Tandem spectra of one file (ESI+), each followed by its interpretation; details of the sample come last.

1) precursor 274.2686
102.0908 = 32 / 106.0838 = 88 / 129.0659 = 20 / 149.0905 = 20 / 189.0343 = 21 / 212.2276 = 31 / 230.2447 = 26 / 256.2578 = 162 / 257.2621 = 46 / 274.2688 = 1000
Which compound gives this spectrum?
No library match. No formula scored well. Losses from the precursor: H2O to 256.2578. RT = 420 s

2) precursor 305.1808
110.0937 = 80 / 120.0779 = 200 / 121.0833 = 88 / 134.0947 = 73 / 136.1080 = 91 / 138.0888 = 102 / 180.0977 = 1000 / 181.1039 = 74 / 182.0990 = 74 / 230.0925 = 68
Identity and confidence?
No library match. Formula candidates: C12H25N4O5+ (76% of fragment height). RT = 423 s

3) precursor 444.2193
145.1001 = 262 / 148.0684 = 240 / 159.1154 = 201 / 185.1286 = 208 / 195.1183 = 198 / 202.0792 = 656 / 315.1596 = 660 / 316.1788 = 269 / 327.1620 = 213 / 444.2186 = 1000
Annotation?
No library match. No formula scored well. RT = 424 s

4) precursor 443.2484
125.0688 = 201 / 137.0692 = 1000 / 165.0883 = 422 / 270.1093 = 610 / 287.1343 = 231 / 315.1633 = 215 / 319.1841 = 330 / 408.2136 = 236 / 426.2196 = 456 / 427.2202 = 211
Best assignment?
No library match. Formula candidates: C20H35N4O7+ (87% of fragment height). Losses from the precursor: NH3 to 426.2196. RT = 427 s

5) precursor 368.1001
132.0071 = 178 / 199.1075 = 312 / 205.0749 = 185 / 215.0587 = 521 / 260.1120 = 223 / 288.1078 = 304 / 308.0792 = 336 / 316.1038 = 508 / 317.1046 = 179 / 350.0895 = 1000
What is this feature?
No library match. No formula scored well. Losses from the precursor: H2O to 350.0895, C2H4O2 to 308.0792. RT = 433 s

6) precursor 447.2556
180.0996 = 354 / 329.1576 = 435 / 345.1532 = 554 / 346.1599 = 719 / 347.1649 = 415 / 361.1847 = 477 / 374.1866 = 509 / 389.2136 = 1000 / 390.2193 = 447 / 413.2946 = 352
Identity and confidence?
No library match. No formula scored well. RT = 436 s

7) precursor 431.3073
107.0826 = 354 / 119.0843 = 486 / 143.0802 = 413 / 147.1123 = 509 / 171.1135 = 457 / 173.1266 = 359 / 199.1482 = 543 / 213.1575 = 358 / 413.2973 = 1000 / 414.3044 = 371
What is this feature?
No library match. No formula scored well. Losses from the precursor: H2O to 413.2973. RT = 437 s

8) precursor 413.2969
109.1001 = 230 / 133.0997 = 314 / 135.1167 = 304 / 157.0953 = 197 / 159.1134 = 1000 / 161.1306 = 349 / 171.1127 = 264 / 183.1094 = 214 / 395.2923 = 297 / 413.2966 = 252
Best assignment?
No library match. No formula scored well. By mass alone: 135.1167 C10H15+. RT = 438 s

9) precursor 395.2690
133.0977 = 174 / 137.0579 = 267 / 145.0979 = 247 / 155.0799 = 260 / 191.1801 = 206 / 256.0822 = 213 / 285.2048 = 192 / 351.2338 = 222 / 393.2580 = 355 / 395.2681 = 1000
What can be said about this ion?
Best ion formula, uncertain: C25H35N2O2+. RT = 439 s

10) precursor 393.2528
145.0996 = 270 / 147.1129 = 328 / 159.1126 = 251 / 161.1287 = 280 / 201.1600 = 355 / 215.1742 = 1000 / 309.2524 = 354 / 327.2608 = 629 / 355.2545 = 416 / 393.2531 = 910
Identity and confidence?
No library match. No formula scored well. RT = 444 s

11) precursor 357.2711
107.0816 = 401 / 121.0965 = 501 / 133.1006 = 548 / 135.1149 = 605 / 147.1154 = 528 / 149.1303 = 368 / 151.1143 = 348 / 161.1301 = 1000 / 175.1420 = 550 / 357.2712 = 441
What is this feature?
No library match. No formula scored well. By mass alone: 133.1006 C10H13+. RT = 445 s

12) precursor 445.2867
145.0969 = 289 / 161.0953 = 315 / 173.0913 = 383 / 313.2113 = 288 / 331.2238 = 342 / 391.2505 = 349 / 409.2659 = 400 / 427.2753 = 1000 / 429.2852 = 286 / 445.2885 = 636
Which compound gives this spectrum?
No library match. No formula scored well. Losses from the precursor: H2O to 427.2753, 2 H2O to 409.2659. RT = 451 s

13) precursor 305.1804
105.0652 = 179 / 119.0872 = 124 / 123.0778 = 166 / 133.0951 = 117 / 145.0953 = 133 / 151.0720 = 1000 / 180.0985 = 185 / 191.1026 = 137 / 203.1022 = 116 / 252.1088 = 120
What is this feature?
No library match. No formula scored well. RT = 456 s

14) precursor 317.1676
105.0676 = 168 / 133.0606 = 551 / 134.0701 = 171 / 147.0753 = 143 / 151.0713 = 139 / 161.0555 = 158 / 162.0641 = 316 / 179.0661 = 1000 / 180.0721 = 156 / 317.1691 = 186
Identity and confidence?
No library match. No formula scored well. By mass alone: 147.0753 C5H11N2O3+. RT = 462 s

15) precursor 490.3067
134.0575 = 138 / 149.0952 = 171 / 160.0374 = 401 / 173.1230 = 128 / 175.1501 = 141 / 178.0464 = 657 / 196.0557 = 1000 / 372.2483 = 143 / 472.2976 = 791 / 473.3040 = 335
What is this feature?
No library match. No formula scored well. Losses from the precursor: H2O to 472.2976. RT = 469 s

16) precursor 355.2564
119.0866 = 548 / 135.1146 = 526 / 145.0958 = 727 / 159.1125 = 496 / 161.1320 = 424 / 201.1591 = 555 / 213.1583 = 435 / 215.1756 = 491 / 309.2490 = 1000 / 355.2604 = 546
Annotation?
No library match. No formula scored well. Losses from the precursor: CH2O2 to 309.2490. By mass alone: 161.1320 C12H17+, 145.0958 C6H13N2O2+. RT = 472 s

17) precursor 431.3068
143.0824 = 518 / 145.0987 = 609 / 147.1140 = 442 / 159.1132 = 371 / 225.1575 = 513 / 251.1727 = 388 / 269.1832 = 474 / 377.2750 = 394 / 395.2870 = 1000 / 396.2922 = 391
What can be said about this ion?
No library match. No formula scored well. Losses from the precursor: 2 H2O to 395.2870, 3 H2O to 377.2750. RT = 478 s

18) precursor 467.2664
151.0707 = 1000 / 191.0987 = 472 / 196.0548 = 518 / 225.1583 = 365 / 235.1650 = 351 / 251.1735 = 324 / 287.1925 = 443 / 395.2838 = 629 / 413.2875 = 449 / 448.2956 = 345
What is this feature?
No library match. No formula scored well. RT = 480 s

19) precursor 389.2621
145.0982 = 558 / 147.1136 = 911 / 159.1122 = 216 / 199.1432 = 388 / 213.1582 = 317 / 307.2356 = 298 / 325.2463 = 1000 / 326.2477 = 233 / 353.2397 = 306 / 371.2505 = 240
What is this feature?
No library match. Formula candidates: C19H37N2O6+ (84% of fragment height). Losses from the precursor: H2O to 371.2505, 2 H2O to 353.2397, CH2O2 + H2O to 325.2463. RT = 481 s

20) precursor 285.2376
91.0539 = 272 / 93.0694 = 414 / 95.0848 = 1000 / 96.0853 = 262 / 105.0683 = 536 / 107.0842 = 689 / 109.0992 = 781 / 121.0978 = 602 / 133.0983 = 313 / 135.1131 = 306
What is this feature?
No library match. No formula scored well. RT = 483 s

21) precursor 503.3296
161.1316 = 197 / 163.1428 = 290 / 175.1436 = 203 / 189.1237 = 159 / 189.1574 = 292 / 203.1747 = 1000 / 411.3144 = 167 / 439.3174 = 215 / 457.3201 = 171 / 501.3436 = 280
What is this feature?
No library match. No formula scored well. By mass alone: 163.1428 C7H19N2O2+. RT = 491 s

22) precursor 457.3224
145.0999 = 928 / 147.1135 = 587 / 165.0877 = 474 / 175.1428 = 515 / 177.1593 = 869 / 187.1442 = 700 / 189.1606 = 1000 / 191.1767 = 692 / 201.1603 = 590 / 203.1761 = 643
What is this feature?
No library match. No formula scored well. RT = 493 s

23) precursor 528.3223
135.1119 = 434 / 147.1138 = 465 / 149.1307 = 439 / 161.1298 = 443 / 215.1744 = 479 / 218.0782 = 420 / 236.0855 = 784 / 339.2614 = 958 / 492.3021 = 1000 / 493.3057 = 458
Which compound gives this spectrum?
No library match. No formula scored well. Losses from the precursor: 2 H2O to 492.3021. By mass alone: 135.1119 C5H15N2O2+. RT = 494 s

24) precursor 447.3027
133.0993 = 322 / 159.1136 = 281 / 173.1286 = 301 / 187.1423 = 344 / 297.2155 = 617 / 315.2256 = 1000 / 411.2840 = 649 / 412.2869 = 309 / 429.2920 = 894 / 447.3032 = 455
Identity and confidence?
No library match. No formula scored well. Losses from the precursor: H2O to 429.2920. RT = 495 s

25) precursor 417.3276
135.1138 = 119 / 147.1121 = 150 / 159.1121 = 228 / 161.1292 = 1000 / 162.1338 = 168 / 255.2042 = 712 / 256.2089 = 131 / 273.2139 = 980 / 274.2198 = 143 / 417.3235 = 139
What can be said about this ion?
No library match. No formula scored well. RT = 501 s

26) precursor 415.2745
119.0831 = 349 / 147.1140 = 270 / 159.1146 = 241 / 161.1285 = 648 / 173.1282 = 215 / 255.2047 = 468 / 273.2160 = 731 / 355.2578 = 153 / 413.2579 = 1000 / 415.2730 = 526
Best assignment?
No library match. No formula scored well. RT = 507 s

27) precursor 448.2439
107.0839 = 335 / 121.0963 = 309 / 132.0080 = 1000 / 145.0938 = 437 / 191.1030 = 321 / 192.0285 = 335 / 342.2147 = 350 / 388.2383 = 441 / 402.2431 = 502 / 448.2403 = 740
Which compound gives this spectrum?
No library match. No formula scored well. By mass alone: 121.0963 C4H13N2O2+. RT = 509 s

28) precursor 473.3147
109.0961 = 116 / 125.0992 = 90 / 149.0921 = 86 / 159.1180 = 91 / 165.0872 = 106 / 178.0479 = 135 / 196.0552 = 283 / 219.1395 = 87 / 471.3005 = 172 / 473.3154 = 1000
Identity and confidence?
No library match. No formula scored well. RT = 515 s

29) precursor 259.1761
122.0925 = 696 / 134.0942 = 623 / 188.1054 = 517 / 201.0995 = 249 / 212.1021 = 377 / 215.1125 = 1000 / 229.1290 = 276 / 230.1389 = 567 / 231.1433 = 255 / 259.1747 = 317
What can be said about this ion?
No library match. Formula candidates: C11H23N4O3+ (59% of fragment height). If right, neutral C11H22N4O3, [M+H]+. Assuming C11H23N4O3+: fragments: 229.1290 C9H17N4O3+, 215.1125 C8H15N4O3+, 122.0925 C3H12N3O2+. RT = 516 s

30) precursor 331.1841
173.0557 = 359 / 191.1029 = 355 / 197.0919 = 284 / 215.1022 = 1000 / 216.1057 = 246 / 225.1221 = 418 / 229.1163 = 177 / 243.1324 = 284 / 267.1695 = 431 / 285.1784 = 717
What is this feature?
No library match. Formula candidates: C15H27N2O6+ (81% of fragment height). Losses from the precursor: CH2O2 to 285.1784, CH2O2 + H2O to 267.1695. RT = 518 s

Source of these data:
Listed for the study as a whole: Homo sapiens, Rattus norvegicus
Acquired on: maXis
Preparation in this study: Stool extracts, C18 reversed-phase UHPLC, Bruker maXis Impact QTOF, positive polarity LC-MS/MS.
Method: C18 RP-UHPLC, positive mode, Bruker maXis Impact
Material: stool
Project: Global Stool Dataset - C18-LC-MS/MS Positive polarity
